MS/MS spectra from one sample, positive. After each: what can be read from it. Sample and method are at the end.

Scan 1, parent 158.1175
56.050 199 C3H6N+ loss of C5H10O2
66.034 164 C4H4N+ loss of C4H12O2
86.096 469 C5H12N+ loss of C3H4O2
87.055 178
102.055 181 C4H8NO2+ loss of C4H8
112.112 999 C7H14N+ loss of CH2O2
120.056 181
133.064 224
138.066 143
158.117 148 C8H16NO2+ precursor
Best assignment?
C8H16NO2+; most likely C8H15NO2 as [M+H]+. No structure assigned. Elutes at 6.1 min.
Chance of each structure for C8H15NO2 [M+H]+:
  2-methyl-4-(2-methylpropyl)-1,3-oxazolidin-5-one, CC(C)CC1NC(C)OC1=O: 19%
  none of these: 81%

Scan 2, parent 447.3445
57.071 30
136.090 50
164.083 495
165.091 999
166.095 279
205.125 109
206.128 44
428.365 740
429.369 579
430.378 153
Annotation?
C28H47O4+; most likely C28H46O4 as [M+H]+. No structure assigned. Some main peaks are unassigned, so the spectrum may be mixed. Elutes at 6.1 min.

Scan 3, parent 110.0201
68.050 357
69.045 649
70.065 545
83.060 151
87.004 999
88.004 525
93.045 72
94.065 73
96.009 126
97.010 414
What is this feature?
No confident match or formula. Elutes at 5.9 min.

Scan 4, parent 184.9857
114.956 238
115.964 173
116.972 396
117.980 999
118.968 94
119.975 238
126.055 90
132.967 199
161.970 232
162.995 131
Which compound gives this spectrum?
Likely inorganic or metal-containing ion. Elutes at 6.1 min.

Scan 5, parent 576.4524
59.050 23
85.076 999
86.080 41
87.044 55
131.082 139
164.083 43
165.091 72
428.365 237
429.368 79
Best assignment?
Low-mass fragments fit 87.044 C4H7O2+, 85.076 C4H9N2+. Elutes at 6.0 min.

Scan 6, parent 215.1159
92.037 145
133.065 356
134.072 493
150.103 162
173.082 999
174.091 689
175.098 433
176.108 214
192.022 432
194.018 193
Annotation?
No annotation. Elutes at 6.3 min.

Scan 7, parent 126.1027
59.061 361 C2H7N2+ loss of C4H5N
68.050 360 C4H6N+ loss of C2H6N2
70.065 469 C4H8N+ loss of C2H4N2
82.065 179 C5H8N+ loss of CH4N2
83.060 317 C4H7N2+ loss of C2H5N
84.056 161 C3H6N3+ loss of C3H6
85.076 636 C4H9N2+ loss of C2H3N
109.076 430 C6H9N2+ loss of NH3
111.092 840
126.103 999 C6H12N3+ precursor
What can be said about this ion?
The ion is C6H12N3+. Elutes at 5.9 min.

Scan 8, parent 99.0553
56.050 322 C3H6N+ loss of HNCO
57.045 205 C2H5N2+ loss of C2H2O
58.053 338
59.061 192
72.045 769 C3H6NO+ loss of HCN
72.068 368
81.045 182 C4H5N2+ loss of H2O
82.065 396
85.040 255 C3H5N2O+ loss of CH2
99.055 999 C4H7N2O+ precursor
What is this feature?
C4H7N2O+; most likely C4H6N2O as [M+H]+. No structure assigned. Elutes at 5.8 min.

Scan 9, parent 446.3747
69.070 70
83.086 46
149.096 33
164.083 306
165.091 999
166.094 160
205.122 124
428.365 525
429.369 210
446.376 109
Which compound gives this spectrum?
Ranked ion formulas (unconfirmed): C27H48N3O2+, score 0.90. Top candidate: [M+H]+ of C27H47N3O2. Under C27H48N3O2+: main product ions: 428.365 C27H46N3O+, 205.122 C13H17O2+, 165.091 C10H13O2+, 83.086 C6H11+, 69.070 C5H9+. Neutral losses: H2O to 428.365. Elutes at 6.0 min.

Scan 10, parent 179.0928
68.050 60 C4H6N+ loss of C4H5N3O
95.060 254 C5H7N2+ loss of C3H4N2O
110.071 65 C5H8N3+ loss of C3H3NO
111.968 83
116.972 140
120.056 62 C6H6N3+ loss of C2H5NO
137.082 999 C6H9N4+ loss of C2H2O
138.086 78
138.102 71
179.093 151 C8H11N4O+ precursor
What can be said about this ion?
C8H11N4O+; most likely C8H10N4O as [M+H]+. No structure assigned. Elutes at 6.2 min.

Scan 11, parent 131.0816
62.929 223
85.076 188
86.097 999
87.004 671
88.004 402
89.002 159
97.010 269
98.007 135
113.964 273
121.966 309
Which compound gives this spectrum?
The ion is C5H11N2O2+. This scan alone may not settle the call. Some main peaks are unassigned, so the spectrum may be mixed. Elutes at 5.9 min.

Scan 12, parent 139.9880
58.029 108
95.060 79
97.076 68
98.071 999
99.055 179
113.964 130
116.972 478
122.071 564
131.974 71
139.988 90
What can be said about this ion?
Not annotated. Elutes at 6.3 min.

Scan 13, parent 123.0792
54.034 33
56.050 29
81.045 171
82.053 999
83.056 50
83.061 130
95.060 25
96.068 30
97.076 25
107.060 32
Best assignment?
Low-mass fragments fit 83.061 C4H7N2+, 81.045 C4H5N2+. Elutes at 6.1 min.

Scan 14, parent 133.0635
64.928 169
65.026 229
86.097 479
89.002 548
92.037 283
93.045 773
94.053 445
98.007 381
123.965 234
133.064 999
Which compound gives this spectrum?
Low-mass fragments fit 93.045 C5H5N2+, 86.097 C5H12N+. Elutes at 6.2 min.

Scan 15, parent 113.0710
54.034 139 C3H4N+ loss of C2H5NO
70.053 132
70.065 308 C4H8N+ loss of HNCO
71.037 87
71.061 198 C3H7N2+ loss of C2H2O
72.081 74
83.060 999 C4H7N2+ loss of CH2O
96.081 177
97.076 91
113.071 102 C5H9N2O+ precursor
Annotation?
C5H9N2O+; most likely C5H8N2O as [M+H]+. No structure assigned. Elutes at 6.0 min.

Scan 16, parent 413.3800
69.070 127 C5H9+
81.070 53 C6H9+
83.086 70 C6H11+
95.085 73 C7H11+
97.101 46 C7H13+
109.101 70 C8H13+
119.086 159 C9H11+
149.096 999 C10H13O+
150.100 117
151.076 44
Which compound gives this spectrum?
C29H49O+; most likely C29H48O as [M+H]+. No structure assigned. Likely class: Prenol lipids. Elutes at 5.8 min.
Chance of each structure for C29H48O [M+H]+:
  CC(C)=CCCC(C)CCCC(C)CCCC1(C)CCc2c(C)cc(C)c(C)c2O1 (in silico): 10%
  none of these: 90%

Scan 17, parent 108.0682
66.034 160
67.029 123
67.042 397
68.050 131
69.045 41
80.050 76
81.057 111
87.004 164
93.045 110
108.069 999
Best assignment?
Neutral losses: HCN to 81.057. Low-mass fragments fit 93.045 C5H5N2+, 80.050 C5H6N+, 69.045 C3H5N2+, 68.050 C4H6N+, 67.029 C3H3N2+, 66.034 C4H4N+. Elutes at 6.2 min.

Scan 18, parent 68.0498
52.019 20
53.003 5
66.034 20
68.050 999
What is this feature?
C4H6N+; most likely C4H5N as [M+H]+. No structure assigned. Elutes at 6.0 min.

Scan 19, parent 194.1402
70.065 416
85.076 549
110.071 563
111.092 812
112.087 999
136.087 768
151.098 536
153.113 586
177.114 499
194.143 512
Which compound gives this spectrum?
Ranked ion formulas (unconfirmed): C9H16N5+, score 0.90. Top candidate: [M+H]+ of C9H15N5. Under C9H16N5+: assigned ions: 153.113 C7H13N4+, 151.098 C7H11N4+, 136.087 C7H10N3+, 112.087 C5H10N3+, 111.092 C6H11N2+, 110.071 C5H8N3+, 85.076 C4H9N2+, 70.065 C4H8N+. Neutral losses: NH3 to 177.114. Elutes at 6.1 min.

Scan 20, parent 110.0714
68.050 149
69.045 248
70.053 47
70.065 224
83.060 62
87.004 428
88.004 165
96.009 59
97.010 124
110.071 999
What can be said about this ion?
The ion is C5H8N3+. This scan alone may not settle the call. Elutes at 5.8 min.

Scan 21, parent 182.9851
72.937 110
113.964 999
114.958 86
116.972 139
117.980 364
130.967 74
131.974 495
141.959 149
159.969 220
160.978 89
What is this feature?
Likely inorganic or metal-containing ion. Elutes at 5.9 min.

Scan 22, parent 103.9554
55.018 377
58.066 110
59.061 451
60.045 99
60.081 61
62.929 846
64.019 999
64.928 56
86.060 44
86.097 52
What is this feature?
No confident match or formula. Elutes at 5.9 min.

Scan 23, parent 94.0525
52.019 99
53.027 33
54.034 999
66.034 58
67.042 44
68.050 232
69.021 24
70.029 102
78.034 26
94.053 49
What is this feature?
Low-mass fragments fit 66.034 C4H4N+, 54.034 C3H4N+, 52.019 C3H2N+. Elutes at 6.1 min.

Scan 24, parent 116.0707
59.037 70
60.045 64 C2H6NO+ loss of C3H4O
70.065 999 C4H8N+ pyrrolinium (proline/pyrrolidine immonium)
71.069 60
72.081 300 C4H10N+ loss of CO2
73.076 77
75.056 112
98.096 90
100.112 60
116.071 156 C5H10NO2+ precursor
Which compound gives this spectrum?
Likely Proline, O=C(O)C1CCCN1 (C5H9NO2, [M+H]+). Elutes at 6.0 min.
Chance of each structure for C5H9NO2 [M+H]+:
  Proline, O=C(O)C1CCCN1: 71%
  2-(prop-1-enylamino)acetic acid, CC=CNCC(=O)O: 5%
  none of these: 24%

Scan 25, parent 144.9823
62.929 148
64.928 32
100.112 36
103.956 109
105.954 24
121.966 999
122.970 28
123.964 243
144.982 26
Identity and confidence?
Likely inorganic or metal-containing ion. Elutes at 5.8 min.

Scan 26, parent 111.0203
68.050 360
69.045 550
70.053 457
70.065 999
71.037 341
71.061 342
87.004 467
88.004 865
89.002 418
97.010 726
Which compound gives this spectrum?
Unassigned. Elutes at 6.3 min.

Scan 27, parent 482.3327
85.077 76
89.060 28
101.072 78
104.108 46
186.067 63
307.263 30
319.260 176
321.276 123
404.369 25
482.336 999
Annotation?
Ion formula probably C23H48NO9+. This spectrum alone may not be enough to confirm it. Elutes at 5.9 min.

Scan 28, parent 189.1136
67.029 479 C3H3N2+ loss of C7H10N2
80.050 326 C5H6N+ loss of C5H7N3
107.060 369 C6H7N2+ loss of C4H6N2
108.056 220 C5H6N3+ loss of C5H7N
121.973 153
124.087 271 C6H10N3+ loss of C4H3N
148.089 474
149.082 999 C7H9N4+ loss of C3H4
167.007 301
189.114 352 C10H13N4+ precursor
What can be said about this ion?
Ion formula probably C10H13N4+. Elutes at 6.1 min.

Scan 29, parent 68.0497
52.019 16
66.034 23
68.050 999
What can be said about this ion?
C4H6N+; most likely C4H5N as [M+H]+. No structure assigned. Elutes at 6.3 min.

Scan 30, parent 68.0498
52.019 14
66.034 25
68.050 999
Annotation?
C4H6N+; most likely C4H5N as [M+H]+. No structure assigned. Elutes at 6.1 min.

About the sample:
Source: Mus musculus
Acquired on: Q-Exactive
Preparation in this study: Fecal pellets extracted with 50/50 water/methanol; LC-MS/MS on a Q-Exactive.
Medium: high-fat diet
Dose: 8 weeks
Extract: 50/50 water/methanol
Treatment: room air control
Cage: 3
Setting: On counter
Time: collection 3
Latitude and longitude as deposited: 32.84 N, 117.26 W
Genotype: LDLR knockout
Material: feces
Title: Mouse Fecal Metabolites
Keywords: Mouse, Fecal, Feces
